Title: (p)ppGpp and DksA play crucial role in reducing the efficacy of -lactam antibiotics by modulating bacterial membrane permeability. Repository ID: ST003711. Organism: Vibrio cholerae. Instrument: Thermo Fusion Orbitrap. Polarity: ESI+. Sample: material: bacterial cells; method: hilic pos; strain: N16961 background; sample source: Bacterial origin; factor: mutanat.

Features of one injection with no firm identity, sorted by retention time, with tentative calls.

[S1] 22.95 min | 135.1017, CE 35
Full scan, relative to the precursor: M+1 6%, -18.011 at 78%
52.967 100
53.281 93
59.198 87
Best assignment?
The ion is C6H15O3+. A better scan would help confirm this. Much of the strong signal is not assigned to this ion.

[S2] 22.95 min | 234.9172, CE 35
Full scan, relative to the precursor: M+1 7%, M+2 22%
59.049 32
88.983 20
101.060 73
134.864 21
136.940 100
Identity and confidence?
Mass differences fit H3PO4 to 136.940.

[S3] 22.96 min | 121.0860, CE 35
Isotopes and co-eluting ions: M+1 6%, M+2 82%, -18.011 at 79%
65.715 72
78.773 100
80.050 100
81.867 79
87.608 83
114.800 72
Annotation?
Best ion formula, uncertain: C5H13O3+. A better scan would help confirm this. Much of the strong signal is not assigned to this ion.

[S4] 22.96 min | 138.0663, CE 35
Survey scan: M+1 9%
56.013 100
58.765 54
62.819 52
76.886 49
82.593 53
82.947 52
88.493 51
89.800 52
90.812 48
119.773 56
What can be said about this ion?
The ion is C6H8N3O+. Much of the strong signal is not assigned to this ion.

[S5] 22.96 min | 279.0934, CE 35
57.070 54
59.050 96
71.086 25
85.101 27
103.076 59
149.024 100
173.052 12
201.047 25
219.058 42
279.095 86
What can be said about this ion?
Best ion formula, uncertain: C18H16OP+. The spectrum may be mixed.

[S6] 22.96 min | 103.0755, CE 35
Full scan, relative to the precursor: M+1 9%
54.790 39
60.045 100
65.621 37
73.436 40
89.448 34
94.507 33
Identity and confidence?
The ion is C5H11O2+. A better scan would help confirm this. Much of the strong signal is not assigned to this ion.

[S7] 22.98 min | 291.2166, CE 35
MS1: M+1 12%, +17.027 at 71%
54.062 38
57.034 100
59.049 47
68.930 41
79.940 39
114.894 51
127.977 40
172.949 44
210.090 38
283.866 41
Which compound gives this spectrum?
Best ion formula, uncertain: C15H31O5+. Much of the strong signal is not assigned to this ion.

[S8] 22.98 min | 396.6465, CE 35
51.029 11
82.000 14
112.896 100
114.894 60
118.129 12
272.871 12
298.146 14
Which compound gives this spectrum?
Reads as inorganic or metal-containing ion. A better scan would help confirm this.

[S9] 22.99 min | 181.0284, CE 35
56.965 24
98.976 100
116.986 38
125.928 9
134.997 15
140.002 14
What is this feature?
Reads as inorganic or metal-containing ion.

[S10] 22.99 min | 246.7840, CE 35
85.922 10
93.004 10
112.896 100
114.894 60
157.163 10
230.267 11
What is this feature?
Reads as inorganic or metal-containing ion.

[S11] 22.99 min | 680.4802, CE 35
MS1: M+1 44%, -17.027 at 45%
72.929 24
112.896 32
149.992 34
327.079 36 C18H16O4P+
383.142 42 C22H24O4P+
439.206 49 C26H32O4P+
495.268 100 C30H40O4P+
551.331 43 C34H48O4P+
607.395 57 C38H56O4P+ (loss of C4H11N)
663.457 75 C42H64O4P+ (loss of NH3)
Identity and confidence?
Best ion formula, uncertain: C42H67NO4P+.

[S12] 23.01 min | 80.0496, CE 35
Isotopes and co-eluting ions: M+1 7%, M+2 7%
53.039 8 C4H5+ (loss of HCN)
62.808 1
68.446 1
71.036 2
71.304 2
76.264 1
80.050 100 precursor
Identity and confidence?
The ion is C5H6N+. A better scan would help confirm this.

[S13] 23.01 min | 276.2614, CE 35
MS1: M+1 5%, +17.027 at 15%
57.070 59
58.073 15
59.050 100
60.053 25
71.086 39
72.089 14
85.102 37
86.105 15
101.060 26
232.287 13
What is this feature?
Likely formula C16H34O3 ([M+H]+, ion C16H35O3+). What was isolated is the M+1 isotope of that ion.

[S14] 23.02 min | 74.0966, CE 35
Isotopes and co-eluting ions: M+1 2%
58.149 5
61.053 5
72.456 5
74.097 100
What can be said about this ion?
Best ion formula, uncertain: C4H12N+. A better scan would help confirm this.

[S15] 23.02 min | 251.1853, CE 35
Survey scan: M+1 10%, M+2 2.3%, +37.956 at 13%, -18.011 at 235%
57.034 12 C3H5O+
59.050 100 C3H7O+
65.049 4
72.970 4
77.013 5
93.074 4
114.893 5
116.891 6
117.091 6 C6H13O2+
195.017 7
Identity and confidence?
Tentatively Tetrapropylene glycol, CC(O)COC(C)COC(C)COC(C)CO or a related isomer (C12H26O5, [M+H]+).
Structure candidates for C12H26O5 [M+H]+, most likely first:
Tetrapropylene glycol, CC(O)COC(C)COC(C)COC(C)CO 0.32
CC(O)COCC(C)OC(C)COCC(C)O 0.07
1-[2-[2-(2-hydroxypropoxy)propoxy]propoxy]propan-2-ol, CC(O)COCC(C)OCC(C)OCC(C)O 0.06
3-[3-[3-(3-hydroxypropoxy)propoxy]propoxy]propan-1-ol, OCCCOCCCOCCCOCCCO 0.04
other 0.51

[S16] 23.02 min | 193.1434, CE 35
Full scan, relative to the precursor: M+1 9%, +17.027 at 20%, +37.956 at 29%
50.045 5
54.005 4
57.903 4
59.050 100 C3H7O+
76.070 5
126.100 4
138.149 4
148.954 4
167.087 5
What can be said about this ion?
Best ion formula, uncertain: C9H21O4+.
